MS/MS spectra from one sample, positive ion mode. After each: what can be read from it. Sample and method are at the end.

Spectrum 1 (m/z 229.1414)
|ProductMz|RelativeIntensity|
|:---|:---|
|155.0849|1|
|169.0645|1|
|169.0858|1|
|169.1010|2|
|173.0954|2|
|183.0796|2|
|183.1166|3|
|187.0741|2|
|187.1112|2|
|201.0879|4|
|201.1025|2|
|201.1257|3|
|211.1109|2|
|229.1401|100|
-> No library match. Formula: undetermined. Fragments with one fitting formula: 169.0858 C9H13O3+. Retention 255 s.

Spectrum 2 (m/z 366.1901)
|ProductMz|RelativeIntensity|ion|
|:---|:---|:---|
|111.0434|1|C6H7O2+|
|192.1012|2|C11H14NO2+|
|224.1269|1|C12H18NO3+|
|334.1657|1||
|366.1898|100|C19H28NO6+ precursor|
-> Tentative composition C19H28NO6+. (p = 0.63). Retention 240 s.
Possible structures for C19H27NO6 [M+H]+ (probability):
  CCOc1cc2c(cc1OCC)C(C(=O)O)N(C(=O)OC(C)(C)C)CC2: 11%
  COC(=O)CC1c2cc(OC)c(OC)cc2CCN1C(=O)CC(C)OC: 4%
  none of these: 85%

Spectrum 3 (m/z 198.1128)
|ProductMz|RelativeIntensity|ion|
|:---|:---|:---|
|124.0751|79|C7H10NO+|
|138.0908|16|C8H12NO+|
|166.0857|16|C9H12NO2+|
|198.1120|100|C10H16NO3+ precursor|
-> Likely formula C10H15NO3 ([M+H]+, ion C10H16NO3+). (p = 0.73). Retention 270 s.

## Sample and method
Acquired on: Q Exactive
Run type: standard
Title: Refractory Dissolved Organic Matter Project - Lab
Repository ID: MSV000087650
